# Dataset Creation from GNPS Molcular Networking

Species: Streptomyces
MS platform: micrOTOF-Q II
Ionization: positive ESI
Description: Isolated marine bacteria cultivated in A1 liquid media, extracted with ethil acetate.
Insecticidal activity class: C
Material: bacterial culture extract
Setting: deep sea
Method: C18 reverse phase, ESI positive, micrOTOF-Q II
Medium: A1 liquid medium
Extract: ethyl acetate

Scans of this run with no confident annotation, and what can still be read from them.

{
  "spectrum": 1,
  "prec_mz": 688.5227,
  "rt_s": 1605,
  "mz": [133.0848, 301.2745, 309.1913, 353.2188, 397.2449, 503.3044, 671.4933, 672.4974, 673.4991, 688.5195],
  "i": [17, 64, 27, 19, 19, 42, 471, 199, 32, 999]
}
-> Ion C34H74NO12+, likely [M+NH4]+ of C34H70O12; structure open.
Fragment ions: 503.3044: C22H47O12+; 671.4933: C34H71O12+; 688.5195: precursor
Possible structures for C34H70O12 [M+NH4]+ (probability): CCCCCCCCCCCCOCCOCCOCCOCCOCCOCCOCCOCCOCCOCCOCCO, p=49%; not listed, p=51%

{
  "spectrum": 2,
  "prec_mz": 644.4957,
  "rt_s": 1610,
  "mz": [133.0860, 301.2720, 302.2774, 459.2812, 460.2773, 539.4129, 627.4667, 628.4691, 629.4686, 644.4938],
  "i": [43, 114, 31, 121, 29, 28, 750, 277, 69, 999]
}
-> [M+NH4]+ of C32H66O11; a weak lead is CCCCCCCCCCCCOCCOCCOCCOCCOCCOCCOCCOCCOCCOCCO or something close to it.
Fragment ions: 133.0860: C6H13O3+; 301.2720: C18H37O3+; 459.2812: C20H43O11+; 627.4667: C32H67O11+; 644.4938: precursor
Possible structures for C32H66O11 [M+NH4]+ (probability): CCCCCCCCCCCCOCCOCCOCCOCCOCCOCCOCCOCCOCCOCCO, p=40%; not listed, p=60%

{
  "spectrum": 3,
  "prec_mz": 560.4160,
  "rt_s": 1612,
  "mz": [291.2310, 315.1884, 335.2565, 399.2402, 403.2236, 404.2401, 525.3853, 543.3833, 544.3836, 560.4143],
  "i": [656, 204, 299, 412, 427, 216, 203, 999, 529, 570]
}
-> Ion formula C30H58NO8+; adduct and structure open. A better scan would help confirm this.

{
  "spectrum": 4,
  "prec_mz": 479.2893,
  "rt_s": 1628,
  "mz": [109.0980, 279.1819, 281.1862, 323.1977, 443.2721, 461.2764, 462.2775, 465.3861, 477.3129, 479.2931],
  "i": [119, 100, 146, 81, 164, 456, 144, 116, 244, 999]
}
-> Mass differences fit H2O to 461.2764.

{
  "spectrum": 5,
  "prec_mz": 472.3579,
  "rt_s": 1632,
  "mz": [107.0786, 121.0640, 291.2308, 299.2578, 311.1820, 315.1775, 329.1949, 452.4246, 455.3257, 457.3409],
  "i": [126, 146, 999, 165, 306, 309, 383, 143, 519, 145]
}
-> Unknown.

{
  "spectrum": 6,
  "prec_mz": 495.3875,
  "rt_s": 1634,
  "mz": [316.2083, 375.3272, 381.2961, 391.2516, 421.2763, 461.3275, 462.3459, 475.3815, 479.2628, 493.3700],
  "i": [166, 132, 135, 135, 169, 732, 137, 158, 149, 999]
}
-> Tentative composition C26H55O8+. This ion alone may not settle the call. Much of the strong signal is not assigned to this ion.

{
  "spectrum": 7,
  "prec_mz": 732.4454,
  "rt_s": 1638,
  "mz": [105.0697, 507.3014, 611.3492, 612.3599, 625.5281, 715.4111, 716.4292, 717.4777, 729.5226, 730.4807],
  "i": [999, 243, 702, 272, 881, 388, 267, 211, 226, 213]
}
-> By mass alone: 105.0697 C8H9+.

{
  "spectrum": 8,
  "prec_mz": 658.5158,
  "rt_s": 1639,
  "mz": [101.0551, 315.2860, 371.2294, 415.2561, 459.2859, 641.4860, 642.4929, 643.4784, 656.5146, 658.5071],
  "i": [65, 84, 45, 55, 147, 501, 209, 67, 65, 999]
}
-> Formula candidates: C39H68N3O5+ 0.69. If right, neutral C39H64N2O5, [M+NH4]+. Under C39H68N3O5+: fragment formulas: 641.4860 C39H65N2O5+, 459.2859 C26H39N2O5+, 415.2561 C24H35N2O4+, 371.2294 C22H31N2O3+. Mass differences fit NH3 to 641.4860.

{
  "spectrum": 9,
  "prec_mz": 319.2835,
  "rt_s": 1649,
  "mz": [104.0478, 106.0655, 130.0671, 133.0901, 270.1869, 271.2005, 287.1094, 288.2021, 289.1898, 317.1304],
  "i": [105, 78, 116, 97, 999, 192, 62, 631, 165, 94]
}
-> By mass alone: 106.0655 C7H8N+.

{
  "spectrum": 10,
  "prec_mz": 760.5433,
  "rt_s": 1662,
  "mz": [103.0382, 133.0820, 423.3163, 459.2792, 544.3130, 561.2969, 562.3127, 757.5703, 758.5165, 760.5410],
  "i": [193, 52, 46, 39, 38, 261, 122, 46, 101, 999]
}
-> By mass alone: 103.0382 C4H7O3+.

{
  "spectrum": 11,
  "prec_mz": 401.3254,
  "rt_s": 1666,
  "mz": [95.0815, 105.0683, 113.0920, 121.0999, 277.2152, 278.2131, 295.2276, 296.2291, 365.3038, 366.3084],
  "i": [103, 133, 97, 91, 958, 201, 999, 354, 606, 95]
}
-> Mass differences fit 2 H2O to 365.3038.

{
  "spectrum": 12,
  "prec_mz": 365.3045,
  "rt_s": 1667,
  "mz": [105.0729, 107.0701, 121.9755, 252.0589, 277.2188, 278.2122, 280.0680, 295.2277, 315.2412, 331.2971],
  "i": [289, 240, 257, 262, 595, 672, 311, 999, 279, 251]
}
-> Tentative composition C23H41O3+. Much of the strong signal is not assigned to this ion.

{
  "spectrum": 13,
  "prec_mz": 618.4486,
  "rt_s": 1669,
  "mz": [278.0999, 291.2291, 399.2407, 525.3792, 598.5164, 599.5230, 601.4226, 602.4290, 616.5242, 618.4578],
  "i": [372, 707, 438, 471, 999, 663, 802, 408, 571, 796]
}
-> Mass differences fit NH3 to 601.4226.

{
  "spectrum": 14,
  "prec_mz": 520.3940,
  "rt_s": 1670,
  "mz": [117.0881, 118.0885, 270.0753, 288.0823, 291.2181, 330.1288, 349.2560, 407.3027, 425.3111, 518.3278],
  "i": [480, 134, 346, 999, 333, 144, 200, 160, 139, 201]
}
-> Unassigned.

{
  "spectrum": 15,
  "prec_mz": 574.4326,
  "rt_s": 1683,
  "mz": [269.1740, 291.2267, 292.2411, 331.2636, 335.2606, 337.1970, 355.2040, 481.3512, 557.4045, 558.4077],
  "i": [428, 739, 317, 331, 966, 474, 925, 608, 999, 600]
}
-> Mass differences fit NH3 to 557.4045.

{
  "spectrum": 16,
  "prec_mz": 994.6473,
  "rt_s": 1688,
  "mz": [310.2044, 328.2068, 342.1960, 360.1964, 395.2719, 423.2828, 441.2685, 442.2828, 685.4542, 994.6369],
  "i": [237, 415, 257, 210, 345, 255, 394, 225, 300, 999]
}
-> Tentative composition C50H88N7O13+.
Fragment ions: 310.2044: C20H26N2O+•; 994.6369: precursor
Possible structures for C50H87N7O13 [M+H]+ (probability): Lipopeptide NO, CC(C)CCCCCCC1CC(=O)NC(CCC(=O)O)C(=O)NC(CC(C)C)C(=O)NC(CC(C)C)C(=O)NC(C(C)C)C(=O)NC(CC(=O)O)C(=O)NC(CC(C)C)C(=O)NC(CC(C)C)C(=O)O1, p=9%; CCCCCCCCCC1CC(=O)NC(CCC(=O)O)C(=O)NC(CC(C)C)C(=O)NC(CC(C)C)C(=O)NC(C(C)C)C(=O)NC(CC(=O)O)C(=O)NC(CC(C)C)C(=O)NC(CC(C)C)C(=O)O1, p=7%; not listed, p=84%

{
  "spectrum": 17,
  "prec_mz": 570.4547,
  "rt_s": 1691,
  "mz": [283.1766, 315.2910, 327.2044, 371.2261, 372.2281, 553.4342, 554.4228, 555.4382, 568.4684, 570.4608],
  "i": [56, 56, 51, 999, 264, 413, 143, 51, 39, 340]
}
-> Tentative composition C29H64NO9+. A better scan would help confirm this.
Fragment ions: 371.2261: C16H35O9+; 554.4228: C28H60NO9+; 570.4608: precursor
Possible structures for C29H60O9 [M+NH4]+ (probability): CCCCCCCCCCCCCOCCOCCOCCOCCOCCOCCOCCOCCO, p=15%; not listed, p=85%

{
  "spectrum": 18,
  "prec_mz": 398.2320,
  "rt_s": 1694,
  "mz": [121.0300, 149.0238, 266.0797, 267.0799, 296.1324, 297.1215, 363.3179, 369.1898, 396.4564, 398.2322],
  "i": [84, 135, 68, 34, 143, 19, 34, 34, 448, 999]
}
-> Ion formula C24H32NO4+; adduct and structure open. A better scan would help confirm this.

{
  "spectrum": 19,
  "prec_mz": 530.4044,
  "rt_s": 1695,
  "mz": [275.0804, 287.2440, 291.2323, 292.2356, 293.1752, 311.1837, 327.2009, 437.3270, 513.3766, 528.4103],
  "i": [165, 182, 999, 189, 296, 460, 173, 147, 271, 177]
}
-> Tentative composition C29H56NO7+. A better scan would help confirm this.
Fragment ions: 291.2323: C19H31O2+; 327.2009: C17H29NO5+•; 437.3270: C26H45O5+; 513.3766: C29H53O7+

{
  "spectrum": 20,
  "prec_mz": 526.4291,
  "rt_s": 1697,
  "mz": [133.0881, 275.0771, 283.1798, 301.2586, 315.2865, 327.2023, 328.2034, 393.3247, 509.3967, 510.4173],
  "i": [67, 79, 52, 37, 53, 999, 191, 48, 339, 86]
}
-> Tentative composition C27H60NO8+. A better scan would help confirm this.
Fragment ions: 327.2023: C14H31O8+
Possible structures for C27H56O8 [M+NH4]+ (probability): CCCCCCCCCCCCCOCCOCCOCCOCCOCCOCCOCCO, p=6%; CCCCCCCCCCCC(C)OCCOCCOCCOCCOCCOCCOCCO (in silico), p=5%; CC(C)CCCCCCCCCCOCCOCCOCCOCCOCCOCCOCCO, p=4%; not listed, p=85%

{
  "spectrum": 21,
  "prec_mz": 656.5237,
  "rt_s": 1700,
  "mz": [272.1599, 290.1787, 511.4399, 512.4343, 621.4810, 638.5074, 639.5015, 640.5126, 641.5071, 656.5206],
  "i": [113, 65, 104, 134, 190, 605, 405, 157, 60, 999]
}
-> Tentative composition C41H70NO5+.
Fragment ions: 512.4343: C38H56+•; 621.4810: C41H65O4+; 638.5074: C41H68NO4+; 656.5206: precursor

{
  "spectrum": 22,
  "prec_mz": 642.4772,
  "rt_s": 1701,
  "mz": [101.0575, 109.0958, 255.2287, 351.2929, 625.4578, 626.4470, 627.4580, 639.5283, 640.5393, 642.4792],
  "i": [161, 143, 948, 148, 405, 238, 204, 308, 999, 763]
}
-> Ion formula C32H68NO11+; adduct and structure open. A better scan would help confirm this. Much of the strong signal is not assigned to this ion.

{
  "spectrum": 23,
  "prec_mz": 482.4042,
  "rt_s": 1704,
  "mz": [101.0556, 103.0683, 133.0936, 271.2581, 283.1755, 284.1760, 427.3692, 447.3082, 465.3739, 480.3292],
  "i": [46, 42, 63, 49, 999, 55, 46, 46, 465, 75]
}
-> Ion C25H56NO7+, likely [M+NH4]+ of C25H52O7; structure open. A better scan would help confirm this.
Fragment ions: 283.1755: C12H27O7+; 465.3739: C25H53O7+
Possible structures for C25H52O7 [M+NH4]+ (probability): CCCCCCCCCCCCCOCCOCCOCCOCCOCCOCCO, p=27%; CCCCCCCCCCCC(C)OCCOCCOCCOCCOCCOCCO (in silico), p=4%; CCCCCCC(CCCCC)COCCOCCOCCOCCOCCOCCO, p=3%; not listed, p=66%

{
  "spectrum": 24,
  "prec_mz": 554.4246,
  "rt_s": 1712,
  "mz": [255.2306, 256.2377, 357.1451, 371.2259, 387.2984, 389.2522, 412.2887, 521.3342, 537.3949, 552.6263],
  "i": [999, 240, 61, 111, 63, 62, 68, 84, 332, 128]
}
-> [M+NH4]+ of C28H56O9; a weak lead is CCCCCCCCCCCCCC(=O)OCCOCCOCCOCCOCCOCCOCCO or something close to it. Likely class: Fatty Acyls. A better scan would help confirm this.
Fragment ions: 255.2306: C16H31O2+; 371.2259: C16H35O9+; 412.2887: C19H42NO8+; 537.3949: C28H57O9+
Possible structures for C28H56O9 [M+NH4]+ (probability): CCCCCCCCCCCCCC(=O)OCCOCCOCCOCCOCCOCCOCCO, p=69%; not listed, p=31%

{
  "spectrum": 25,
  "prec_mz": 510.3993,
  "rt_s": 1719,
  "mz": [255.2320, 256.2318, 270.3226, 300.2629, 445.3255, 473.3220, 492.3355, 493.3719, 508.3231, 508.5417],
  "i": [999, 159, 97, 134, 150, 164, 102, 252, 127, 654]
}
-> Tentative composition C26H56NO8+.
Fragment ions: 255.2320: C16H31O2+; 493.3719: C26H53O8+

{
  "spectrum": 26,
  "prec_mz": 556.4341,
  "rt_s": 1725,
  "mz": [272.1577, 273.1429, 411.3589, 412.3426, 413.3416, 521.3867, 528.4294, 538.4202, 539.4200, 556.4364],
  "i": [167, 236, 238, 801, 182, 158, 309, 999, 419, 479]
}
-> Mass differences fit H2O to 538.4202.

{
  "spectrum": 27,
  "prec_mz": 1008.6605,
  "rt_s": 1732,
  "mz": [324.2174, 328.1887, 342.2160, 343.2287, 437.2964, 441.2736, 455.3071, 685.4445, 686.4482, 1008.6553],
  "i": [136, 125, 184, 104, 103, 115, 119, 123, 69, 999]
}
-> Ion C51H90N7O13+, likely [M+H]+ of C51H89N7O13; structure open.
Fragment ions: 342.2160: C20H28N3O2+; 343.2287: C11H31N6O6+; 1008.6553: precursor
Possible structures for C51H89N7O13 [M+H]+ (probability): Surfactin A, CC(C)CCCCCCCC1CC(=O)NC(CCC(=O)O)C(=O)NC(CC(C)C)C(=O)NC(CC(C)C)C(=O)NC(C(C)C)C(=O)NC(CC(=O)O)C(=O)NC(CC(C)C)C(=O)NC(CC(C)C)C(=O)O1, p=9%; CCC(C)C1NC(=O)C(CC(C)C)NC(=O)C(CC(=O)O)NC(=O)C(C(C)C)NC(=O)C(CC(C)C)NC(=O)C(CC(C)C)NC(=O)C(CCC(=O)O)NC(=O)CC(CCCCCCCC(C)C)OC1=O, p=3%; not listed, p=88%

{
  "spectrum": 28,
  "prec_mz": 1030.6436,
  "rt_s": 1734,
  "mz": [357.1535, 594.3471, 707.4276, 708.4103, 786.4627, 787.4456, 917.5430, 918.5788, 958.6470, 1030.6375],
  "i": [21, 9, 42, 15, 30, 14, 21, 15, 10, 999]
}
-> Tentative composition C51H89N7NaO13+. This ion alone may not settle the call.

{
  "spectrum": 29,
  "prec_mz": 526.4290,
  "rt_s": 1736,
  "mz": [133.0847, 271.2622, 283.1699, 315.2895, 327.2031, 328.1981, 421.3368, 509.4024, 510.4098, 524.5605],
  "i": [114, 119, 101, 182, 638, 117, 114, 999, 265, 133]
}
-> Ion C27H60NO8+, likely [M+NH4]+ of C27H56O8; structure open.

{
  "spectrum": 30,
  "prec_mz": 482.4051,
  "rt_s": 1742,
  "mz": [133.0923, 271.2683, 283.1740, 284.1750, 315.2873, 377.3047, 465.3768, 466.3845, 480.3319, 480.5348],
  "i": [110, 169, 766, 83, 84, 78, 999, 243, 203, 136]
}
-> Mass differences fit NH3 to 465.3768.
